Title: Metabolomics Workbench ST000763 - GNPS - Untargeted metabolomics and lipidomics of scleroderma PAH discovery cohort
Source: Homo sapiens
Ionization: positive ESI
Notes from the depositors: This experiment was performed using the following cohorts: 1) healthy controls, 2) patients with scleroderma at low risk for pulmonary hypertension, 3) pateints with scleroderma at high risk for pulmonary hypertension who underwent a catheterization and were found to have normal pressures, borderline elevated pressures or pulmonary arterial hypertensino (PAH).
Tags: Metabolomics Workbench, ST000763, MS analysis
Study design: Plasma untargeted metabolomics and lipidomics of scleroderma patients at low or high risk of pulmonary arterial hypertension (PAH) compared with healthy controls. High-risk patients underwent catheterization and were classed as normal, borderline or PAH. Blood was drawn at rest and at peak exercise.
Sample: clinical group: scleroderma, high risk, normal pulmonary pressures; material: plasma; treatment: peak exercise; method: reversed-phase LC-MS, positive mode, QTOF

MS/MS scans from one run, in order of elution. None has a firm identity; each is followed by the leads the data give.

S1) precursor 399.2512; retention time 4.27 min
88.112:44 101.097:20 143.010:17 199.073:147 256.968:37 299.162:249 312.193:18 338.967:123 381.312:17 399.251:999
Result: Fragments: 299.162 C12H28O6P+, 199.073 C6H16O5P+, 143.010 C2H8O5P+, 101.097 C6H13O+. [M+H]+ of C18H39O7P, probably Tri(butoxyethyl)phosphate, CCCCOCCOP(=O)(OCCOCCCC)OCCOCCCC.
Possible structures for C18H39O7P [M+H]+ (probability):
- Tri(butoxyethyl)phosphate, CCCCOCCOP(=O)(OCCOCCCC)OCCOCCCC (89%)
- other (11%)

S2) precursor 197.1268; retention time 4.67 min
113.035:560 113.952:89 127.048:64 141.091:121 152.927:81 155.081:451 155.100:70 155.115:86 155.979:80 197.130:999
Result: Losses from the precursor: C3H6 to 155.081. Tentative composition C10H17N2O2+. The call may need more than this one scan.

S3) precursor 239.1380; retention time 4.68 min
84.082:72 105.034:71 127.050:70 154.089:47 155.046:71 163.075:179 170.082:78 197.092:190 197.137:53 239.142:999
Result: Losses from the precursor: C3H6 to 197.092. Fragments with one fitting formula: 84.082 C5H10N+. Commonly read as 84.082 (lysine or pipecolate immonium), though other structures fit. Formula candidates: C12H19N2O3+, score 0.19.

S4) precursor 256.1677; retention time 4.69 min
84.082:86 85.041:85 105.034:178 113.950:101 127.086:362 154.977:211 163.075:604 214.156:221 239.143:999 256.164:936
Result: Assigned ions: 163.075 C10H11O2+, 127.086 C6H11N2O+. Tentative composition C12H22N3O3+.

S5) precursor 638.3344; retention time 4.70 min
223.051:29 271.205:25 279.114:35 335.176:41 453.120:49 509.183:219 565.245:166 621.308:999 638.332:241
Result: Losses from the precursor: NH3 to 621.308. Main product ions: 621.308 C33H51O7P2+, 509.183 C25H35O7P2+. Tentative composition C33H54NO7P2+.
Possible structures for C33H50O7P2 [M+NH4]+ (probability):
- CC(C)(C)c1ccc(OP2OCC3(CO2)COP(=O)(Oc2ccc(C(C)(C)C)cc2C(C)(C)C)OC3)c(C(C)(C)C)c1 (39%)
- other (61%)

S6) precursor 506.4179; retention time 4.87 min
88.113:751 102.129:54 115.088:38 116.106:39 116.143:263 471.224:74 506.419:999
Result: Fragments with one fitting formula: 116.143 C7H18N+, 102.129 C6H16N+, 88.113 C5H14N+. Formula candidates: C31H56NO4+, score 0.50.

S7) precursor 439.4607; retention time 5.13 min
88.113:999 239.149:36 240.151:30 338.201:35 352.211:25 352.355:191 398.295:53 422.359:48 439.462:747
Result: Main product ions: 352.355 C23H46NO+, 88.113 C5H14N+. Tentative composition C28H59N2O+.

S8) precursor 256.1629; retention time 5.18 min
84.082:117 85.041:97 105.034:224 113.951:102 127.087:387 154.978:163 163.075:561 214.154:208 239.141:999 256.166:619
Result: Losses from the precursor: C2H2O to 214.154. Fragment formulas: 239.141 C12H19N2O3+, 214.154 C10H20N3O2+, 163.075 C10H11O2+, 127.087 C6H11N2O+, 105.034 C7H5O+, 84.082 C5H10N+. Tentative composition C12H22N3O3+.
